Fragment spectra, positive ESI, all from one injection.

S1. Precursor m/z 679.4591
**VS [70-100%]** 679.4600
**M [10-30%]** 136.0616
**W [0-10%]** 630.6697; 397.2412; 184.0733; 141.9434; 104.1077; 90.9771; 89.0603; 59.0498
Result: Composition C33H68NaO12+; not identified further. This ion alone may not settle the call. RT 34.2 min.

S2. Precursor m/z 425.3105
**VS [70-100%]** 59.0500 [C3H7O+]
**M [10-30%]** 219.1380 [C14H19O2+]; 117.0912 [C6H13O2+]; 101.0602 [C5H9O2+]
**W [0-10%]** 365.1939; 184.0737; 86.0970; 69.0705 [C5H9+]; 57.0708 [C4H9+]; 57.0343 [C3H5O+]
Result: Tentatively PPG (7), CC(O)COC(C)COC(C)COC(C)COC(C)COC(C)COC(C)CO (C21H44O8, [M+H]+). Estimated probability 0.68. RT 34.2 min.
Structure candidates for C21H44O8 [M+H]+, most likely first: PPG (7), CC(O)COC(C)COC(C)COC(C)COC(C)COC(C)COC(C)CO, p=0.68; none of these, p=0.32

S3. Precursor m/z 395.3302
**VS [70-100%]** 111.1170 [C8H15+]; 69.0705 [C5H9+]
**S [30-70%]** 395.3298 [C28H43O+ (precursor)]; 377.3198; 340.7983; 109.1014 [C8H13+]; 59.0499 [C3H7O+]
**M [10-30%]** 367.2514; 261.0821; 83.0861 [C6H11+]
Result: Ion formula probably C28H43O+. Estimated probability 0.81. RT 34.2 min.

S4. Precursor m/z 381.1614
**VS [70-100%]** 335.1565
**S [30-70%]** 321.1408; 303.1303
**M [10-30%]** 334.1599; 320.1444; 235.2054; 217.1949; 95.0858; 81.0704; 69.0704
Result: Tentative formulas, best first: C13H25N4O9+, score 0.25; C22H22FN2O3+, score 0.24. Mass differences fit CH2O2 to 335.1565, C2H4O2 to 321.1408. By mass alone: 95.0858 C7H11+, 81.0704 C6H9+, 69.0704 C5H9+. RT 34.2 min.

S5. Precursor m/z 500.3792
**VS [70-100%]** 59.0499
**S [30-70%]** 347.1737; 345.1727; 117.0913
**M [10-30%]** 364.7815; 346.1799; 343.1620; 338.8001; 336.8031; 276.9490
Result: [M+NH4]+ of C24H50O9, probably PPG (8), CC(O)COC(C)COC(C)COC(C)COC(C)COC(C)COC(C)COC(C)CO. Some main peaks are unassigned, so the spectrum may be mixed. RT 34.2 min.

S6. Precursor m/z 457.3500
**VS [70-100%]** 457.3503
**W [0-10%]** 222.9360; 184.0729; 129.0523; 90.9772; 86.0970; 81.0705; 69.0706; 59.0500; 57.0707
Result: By mass alone: 86.0970 C5H12N+, 81.0705 C6H9+, 69.0706 C5H9+, 57.0707 C4H9+. RT 34.2 min.

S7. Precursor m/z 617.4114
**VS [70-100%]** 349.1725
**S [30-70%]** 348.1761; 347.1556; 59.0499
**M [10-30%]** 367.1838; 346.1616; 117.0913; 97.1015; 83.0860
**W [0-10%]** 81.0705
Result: By mass alone: 117.0913 C6H13O2+, 97.1015 C7H13+, 83.0860 C6H11+, 81.0705 C6H9+. RT 34.2 min.

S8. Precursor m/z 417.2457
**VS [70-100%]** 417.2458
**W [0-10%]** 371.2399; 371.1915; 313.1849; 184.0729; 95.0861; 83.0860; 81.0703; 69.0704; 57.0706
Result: By mass alone: 95.0861 C7H11+, 83.0860 C6H11+, 81.0703 C6H9+, 69.0704 C5H9+, 57.0706 C4H9+. RT 34.2 min.

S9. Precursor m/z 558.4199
**VS [70-100%]** 59.0499 [C3H7O+]
**S [30-70%]** 117.0912 [C6H13O2+]
**M [10-30%]** 403.2167
**W [0-10%]** 373.1754; 369.1770; 345.1755 [C13H29O10+]; 175.1331 [C9H19O3+]; 104.1076; 86.0968; 71.0862
Result: Tentatively PPG (9), CC(O)COC(C)COC(C)COC(C)COC(C)COC(C)COC(C)COC(C)COC(C)CO (C27H56O10, [M+NH4]+). Estimated probability 0.54. RT 34.2 min.
Structure candidates for C27H56O10 [M+NH4]+, most likely first: PPG (9), CC(O)COC(C)COC(C)COC(C)COC(C)COC(C)COC(C)COC(C)COC(C)CO, p=0.54; none of these, p=0.46

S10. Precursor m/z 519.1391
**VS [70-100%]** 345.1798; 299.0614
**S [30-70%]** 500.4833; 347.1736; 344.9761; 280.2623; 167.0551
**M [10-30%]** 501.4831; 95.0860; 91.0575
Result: By mass alone: 95.0860 C7H11+. RT 34.3 min.

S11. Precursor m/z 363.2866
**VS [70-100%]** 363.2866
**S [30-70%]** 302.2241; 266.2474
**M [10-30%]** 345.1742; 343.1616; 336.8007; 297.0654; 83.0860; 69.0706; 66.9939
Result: Composition C21H40NaO3+; not identified further. This ion alone may not settle the call. RT 34.3 min.

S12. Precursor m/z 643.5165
**VS [70-100%]** 500.4827 [C34H62NO+]
**S [30-70%]** 262.2528 [C18H32N+]
**M [10-30%]** 518.4930 [C34H64NO2+]; 501.4881; 280.2632
**W [0-10%]** 95.0857 [C7H11+]; 81.0704 [C6H9+]; 67.0549 [C5H7+]; 66.9266; 59.0498 [C3H7O+]
Result: [M+H]+ of C36H71N2O5P; a weak lead is CCCCCCCCCC=CCCC=CC(O)C(COP(=O)(O)CCN)NC(=O)CCCCCCCCCCCCCCC or something close to it. Estimated probability 0.52. RT 34.3 min.
Structure candidates for C36H71N2O5P [M+H]+, most likely first: CCCCCCCCCC=CCCC=CC(O)C(COP(=O)(O)CCN)NC(=O)CCCCCCCCCCCCCCC, p=0.38; none of these, p=0.62

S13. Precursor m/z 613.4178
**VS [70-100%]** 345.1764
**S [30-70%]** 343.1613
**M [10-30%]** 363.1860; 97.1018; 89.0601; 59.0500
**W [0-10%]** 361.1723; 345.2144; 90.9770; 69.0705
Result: By mass alone: 97.1018 C7H13+, 89.0601 C4H9O2+, 69.0705 C5H9+. RT 34.3 min.

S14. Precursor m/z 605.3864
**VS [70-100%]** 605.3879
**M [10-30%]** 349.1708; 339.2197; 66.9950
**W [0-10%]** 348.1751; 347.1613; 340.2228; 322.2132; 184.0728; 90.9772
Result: No confident match or formula. RT 34.3 min.

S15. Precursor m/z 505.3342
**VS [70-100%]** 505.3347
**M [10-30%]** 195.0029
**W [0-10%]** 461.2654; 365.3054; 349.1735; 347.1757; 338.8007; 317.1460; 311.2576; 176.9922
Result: Composition C24H50NaO9+; not identified further. This ion alone may not settle the call. RT 34.3 min.

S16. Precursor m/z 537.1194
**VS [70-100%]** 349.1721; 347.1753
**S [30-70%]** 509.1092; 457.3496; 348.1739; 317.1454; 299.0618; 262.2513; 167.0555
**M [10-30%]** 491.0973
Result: Not annotated. RT 34.4 min.

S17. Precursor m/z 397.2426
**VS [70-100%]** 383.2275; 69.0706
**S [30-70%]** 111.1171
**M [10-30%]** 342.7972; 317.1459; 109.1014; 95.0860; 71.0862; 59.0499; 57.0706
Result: Tentative formulas, best first: C18H37O9+, score 0.64. Top candidate: [M+H]+ of C18H36O9. Under C18H37O9+: fragment formulas: 383.2275 C17H35O9+, 111.1171 C8H15+, 109.1014 C8H13+, 95.0860 C7H11+, 71.0862 C5H11+, 69.0706 C5H9+, 59.0499 C3H7O+, 57.0706 C4H9+. RT 34.4 min.

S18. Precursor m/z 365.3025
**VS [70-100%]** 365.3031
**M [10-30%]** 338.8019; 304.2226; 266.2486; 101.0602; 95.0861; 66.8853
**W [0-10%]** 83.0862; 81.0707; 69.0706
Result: Ion formula probably C21H42NaO3+. RT 34.4 min.

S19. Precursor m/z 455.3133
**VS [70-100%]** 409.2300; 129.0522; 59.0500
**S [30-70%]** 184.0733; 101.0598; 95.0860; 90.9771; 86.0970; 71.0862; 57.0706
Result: By mass alone: 101.0598 C5H9O2+, 95.0860 C7H11+, 86.0970 C5H12N+, 71.0862 C5H11+, 57.0706 C4H9+. RT 34.4 min.

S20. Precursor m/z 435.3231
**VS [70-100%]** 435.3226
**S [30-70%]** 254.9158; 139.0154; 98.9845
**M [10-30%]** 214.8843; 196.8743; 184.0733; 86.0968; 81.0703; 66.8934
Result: By mass alone: 86.0968 C5H12N+, 81.0703 C6H9+. RT 34.5 min.

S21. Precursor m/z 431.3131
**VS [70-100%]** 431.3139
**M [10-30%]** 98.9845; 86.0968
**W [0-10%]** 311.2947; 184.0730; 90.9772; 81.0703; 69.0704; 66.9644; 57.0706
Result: By mass alone: 86.0968 C5H12N+, 81.0703 C6H9+, 69.0704 C5H9+, 57.0706 C4H9+. RT 34.5 min.

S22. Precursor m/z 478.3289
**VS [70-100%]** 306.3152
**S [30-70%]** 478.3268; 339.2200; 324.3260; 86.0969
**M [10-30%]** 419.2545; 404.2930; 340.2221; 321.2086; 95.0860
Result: By mass alone: 95.0860 C7H11+, 86.0969 C5H12N+. RT 34.5 min.

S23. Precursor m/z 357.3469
**VS [70-100%]** 296.2945 [C19H38NO+ (loss of C2H7NO)]
**M [10-30%]** 115.0392
**W [0-10%]** 297.2978; 296.2238; 109.1013 [C8H13+]; 95.0860 [C7H11+]; 81.0705 [C6H9+]; 71.0862 [C5H11+]; 69.0706 [C5H9+]; 57.0706 [C4H9+]
Result: Ion formula probably C21H45N2O2+. This spectrum alone may not be enough to confirm it. Estimated probability 0.56. RT 34.5 min.
Structure candidates for C21H44N2O2 [M+H]+, most likely first: 3-(hexadecanoylamino)-N,N-dimethylpropan-1-amine oxide, CCCCCCCCCCCCCCCC(=O)NCCC[N+](C)(C)[O-], p=0.26; none of these, p=0.74

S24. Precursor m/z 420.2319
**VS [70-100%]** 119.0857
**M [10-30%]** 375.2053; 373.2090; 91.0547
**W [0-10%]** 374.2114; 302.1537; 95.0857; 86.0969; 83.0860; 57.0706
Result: By mass alone: 119.0857 C9H11+, 95.0857 C7H11+, 91.0547 C7H7+, 86.0969 C5H12N+. RT 34.6 min.

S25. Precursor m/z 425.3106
**VS [70-100%]** 59.0499 [C3H7O+]
**M [10-30%]** 117.0912 [C6H13O2+]; 101.0601 [C5H9O2+]
**W [0-10%]** 365.1941; 184.0731; 86.0969; 83.0860 [C6H11+]; 69.0705 [C5H9+]; 57.0707 [C4H9+]; 57.0343 [C3H5O+]
Result: Tentatively PPG (7), CC(O)COC(C)COC(C)COC(C)COC(C)COC(C)COC(C)CO (C21H44O8, [M+H]+). Estimated probability 0.69. RT 34.6 min.
Structure candidates for C21H44O8 [M+H]+, most likely first: PPG (7), CC(O)COC(C)COC(C)COC(C)COC(C)COC(C)COC(C)CO, p=0.69; none of these, p=0.31

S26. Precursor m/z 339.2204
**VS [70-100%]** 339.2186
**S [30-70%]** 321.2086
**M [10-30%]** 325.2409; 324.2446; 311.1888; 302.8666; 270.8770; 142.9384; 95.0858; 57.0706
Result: By mass alone: 95.0858 C7H11+, 57.0706 C4H9+. RT 34.6 min.

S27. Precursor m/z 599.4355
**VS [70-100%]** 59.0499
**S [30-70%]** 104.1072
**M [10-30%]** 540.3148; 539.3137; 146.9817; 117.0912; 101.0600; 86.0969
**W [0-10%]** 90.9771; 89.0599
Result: By mass alone: 117.0912 C6H13O2+, 104.1072 C5H14NO+, 101.0600 C5H9O2+, 89.0599 C4H9O2+, 86.0969 C5H12N+, 59.0499 C3H7O+. Often a marker: 104.1072 (choline); isomers are possible. RT 34.6 min.

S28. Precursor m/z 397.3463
**VS [70-100%]** 383.2271; 69.0705 [C5H9+]
**S [30-70%]** 379.3357 [C28H43+ (loss of H2O)]; 111.1171 [C8H15+]; 109.1015 [C8H13+]
**M [10-30%]** 342.7971; 317.1456; 302.8672; 95.0859 [C7H11+]; 59.0499 [C3H7O+]
Result: Ion C28H45O+, likely [M+H]+ of C28H44O; structure open. Estimated probability 0.74. RT 34.6 min.
Structure candidates for C28H44O [M+H]+, most likely first: Ergosterol, CC(C)C(C)C=CC(C)C1CCC2C3=CC=C4CC(O)CCC4(C)C3CCC21C, p=0.07; C=C(CCC(C=O)C1CCC2C3=CCC4CCCCC4(C)C3CCC21C)C(C)C, p=0.06; Vitamin D2, C=C1CCC(O)CC1=CC=C1CCCC2(C)C1CCC2C(C)C=CC(C)C(C)C, p=0.05; none of these, p=0.82

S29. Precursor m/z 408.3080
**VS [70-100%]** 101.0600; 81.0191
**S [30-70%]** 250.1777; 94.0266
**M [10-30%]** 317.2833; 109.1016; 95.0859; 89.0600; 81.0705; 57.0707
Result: By mass alone: 109.1016 C8H13+, 101.0600 C5H9O2+, 95.0859 C7H11+, 89.0600 C4H9O2+, 81.0705 C6H9+, 57.0707 C4H9+. Often a marker: 89.0600 (polyethylene glycol unit); isomers are possible. RT 34.6 min.

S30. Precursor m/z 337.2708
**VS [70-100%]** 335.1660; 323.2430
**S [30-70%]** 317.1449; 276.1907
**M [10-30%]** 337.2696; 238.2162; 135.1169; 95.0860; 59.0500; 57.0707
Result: By mass alone: 135.1169 C10H15+, 95.0860 C7H11+. RT 34.6 min.

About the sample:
Organism or sample type: Bathymodiolus azoricus
Mass spectrometer: Q Exactive
Preparation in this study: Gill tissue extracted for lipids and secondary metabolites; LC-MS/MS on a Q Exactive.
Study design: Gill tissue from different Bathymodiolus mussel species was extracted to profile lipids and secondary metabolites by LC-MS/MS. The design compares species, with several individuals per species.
Material: gill tissue
Data set: Bathymodiolus comp
Keywords: metabolomics
